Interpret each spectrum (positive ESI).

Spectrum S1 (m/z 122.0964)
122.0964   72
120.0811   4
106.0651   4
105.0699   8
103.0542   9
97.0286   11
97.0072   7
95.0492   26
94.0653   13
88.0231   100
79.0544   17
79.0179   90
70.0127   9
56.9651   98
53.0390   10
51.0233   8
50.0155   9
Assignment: Composition C8H12N+; not identified further. A better scan would help confirm this. Much of the strong signal is not assigned to this ion. Eluted at 6.3 min.

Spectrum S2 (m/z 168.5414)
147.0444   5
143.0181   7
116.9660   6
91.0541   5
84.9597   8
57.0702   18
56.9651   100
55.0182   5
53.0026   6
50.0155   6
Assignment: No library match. Formula: undetermined. Eluted at 6.4 min.

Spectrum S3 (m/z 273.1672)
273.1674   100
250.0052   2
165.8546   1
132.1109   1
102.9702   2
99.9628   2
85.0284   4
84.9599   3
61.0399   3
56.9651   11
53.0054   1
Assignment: Composition C12H26NaO5+; not identified further. This ion alone may not settle the call. Eluted at 6.3 min.

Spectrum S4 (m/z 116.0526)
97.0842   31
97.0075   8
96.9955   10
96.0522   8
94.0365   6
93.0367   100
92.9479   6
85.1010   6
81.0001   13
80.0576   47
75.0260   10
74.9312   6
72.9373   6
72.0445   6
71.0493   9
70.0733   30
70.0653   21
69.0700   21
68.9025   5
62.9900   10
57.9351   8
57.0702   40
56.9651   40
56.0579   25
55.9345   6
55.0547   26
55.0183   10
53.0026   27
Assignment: Tentative composition C5H10NS+. The call may need more than this one scan. Eluted at 6.3 min.

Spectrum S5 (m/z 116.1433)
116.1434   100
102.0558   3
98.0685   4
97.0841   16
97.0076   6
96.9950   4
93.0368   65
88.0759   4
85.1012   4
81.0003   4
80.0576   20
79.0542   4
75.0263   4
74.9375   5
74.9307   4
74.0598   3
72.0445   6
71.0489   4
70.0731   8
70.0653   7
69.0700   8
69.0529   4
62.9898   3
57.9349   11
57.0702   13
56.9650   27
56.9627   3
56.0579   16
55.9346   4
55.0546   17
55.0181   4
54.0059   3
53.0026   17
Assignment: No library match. Formula: undetermined. Mass differences fit C3H9N to 57.0702. Low-mass fragments fit 85.1012 C6H13+, 57.0702 C4H9+. Eluted at 6.4 min.

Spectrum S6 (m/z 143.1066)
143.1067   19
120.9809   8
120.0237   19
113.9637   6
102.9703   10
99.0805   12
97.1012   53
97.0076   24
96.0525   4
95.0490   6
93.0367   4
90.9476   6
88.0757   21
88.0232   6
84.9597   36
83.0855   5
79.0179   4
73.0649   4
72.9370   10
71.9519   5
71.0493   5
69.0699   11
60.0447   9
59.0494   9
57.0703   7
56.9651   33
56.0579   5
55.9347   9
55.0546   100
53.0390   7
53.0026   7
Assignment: Likely formula C8H14O2 ([M+H]+, ion C8H15O2+). Eluted at 6.4 min.
Chance of each structure for C8H14O2 [M+H]+: Cyclohexyl acetate, CC(=O)OC1CCCCC1, p=0.09; Cyclohexylacetic acid, O=C(O)CC1CCCCC1, p=0.03; 3-Hexenyl acetate, CCC=CCCOC(C)=O, p=0.03; not listed, p=0.85

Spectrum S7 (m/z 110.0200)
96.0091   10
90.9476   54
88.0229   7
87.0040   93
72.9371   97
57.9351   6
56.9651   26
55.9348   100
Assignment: Likely inorganic or metal-containing ion. Eluted at 6.4 min.

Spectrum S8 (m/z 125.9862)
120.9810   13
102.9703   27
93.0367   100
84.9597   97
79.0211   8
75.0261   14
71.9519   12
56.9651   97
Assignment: Likely inorganic or metal-containing ion. Eluted at 6.4 min.

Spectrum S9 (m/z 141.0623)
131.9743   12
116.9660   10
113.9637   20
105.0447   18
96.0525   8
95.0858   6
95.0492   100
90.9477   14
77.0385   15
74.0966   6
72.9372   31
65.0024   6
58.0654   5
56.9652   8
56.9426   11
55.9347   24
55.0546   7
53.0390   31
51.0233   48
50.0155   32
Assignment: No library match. Formula: undetermined. Low-mass fragments fit 95.0858 C7H11+. Eluted at 6.4 min.

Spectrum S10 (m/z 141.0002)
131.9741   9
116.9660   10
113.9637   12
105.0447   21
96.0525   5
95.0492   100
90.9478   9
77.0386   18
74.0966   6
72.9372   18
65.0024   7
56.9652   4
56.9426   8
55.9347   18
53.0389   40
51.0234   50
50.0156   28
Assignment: Fragment formulas: 77.0386 C6H5+, 53.0389 C4H5+, 51.0234 C4H3+. Composition C6H5O2S+; not identified further. Much of the strong signal is not assigned to this ion. Eluted at 6.3 min.

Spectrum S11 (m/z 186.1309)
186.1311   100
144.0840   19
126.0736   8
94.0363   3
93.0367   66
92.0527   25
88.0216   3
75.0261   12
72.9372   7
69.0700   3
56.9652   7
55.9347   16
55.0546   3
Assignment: Tentative composition C10H20NS+. This ion alone may not settle the call. Eluted at 6.3 min.

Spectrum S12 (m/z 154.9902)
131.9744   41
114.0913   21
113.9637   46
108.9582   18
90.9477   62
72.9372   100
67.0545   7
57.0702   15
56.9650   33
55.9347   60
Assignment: Likely inorganic or metal-containing ion. Eluted at 6.4 min.

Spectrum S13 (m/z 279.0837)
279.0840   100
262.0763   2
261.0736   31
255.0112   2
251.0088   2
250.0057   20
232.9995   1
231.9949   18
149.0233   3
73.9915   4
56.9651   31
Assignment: Probably not a sample metabolite as such: calcium adduct ion, CaC12H19N2OS+. Eluted at 6.4 min.

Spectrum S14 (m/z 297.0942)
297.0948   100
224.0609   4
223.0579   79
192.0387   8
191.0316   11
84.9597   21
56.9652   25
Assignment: Tentative composition C12H18NaO7+. Eluted at 6.3 min.

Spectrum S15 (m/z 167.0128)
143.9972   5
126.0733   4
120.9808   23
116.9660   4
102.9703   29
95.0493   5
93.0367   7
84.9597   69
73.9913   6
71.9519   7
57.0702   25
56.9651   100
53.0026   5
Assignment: Likely inorganic or metal-containing ion. Eluted at 6.4 min.

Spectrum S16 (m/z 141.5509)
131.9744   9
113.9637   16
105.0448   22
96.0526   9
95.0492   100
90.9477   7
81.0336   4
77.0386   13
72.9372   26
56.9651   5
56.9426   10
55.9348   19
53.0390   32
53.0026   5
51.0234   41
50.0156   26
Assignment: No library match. Formula: undetermined. Eluted at 6.3 min.

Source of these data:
Source: Homo sapiens
Mass spectrometer: Q Exactive
Clinical group: first episode psychosis
Material: plasma
Data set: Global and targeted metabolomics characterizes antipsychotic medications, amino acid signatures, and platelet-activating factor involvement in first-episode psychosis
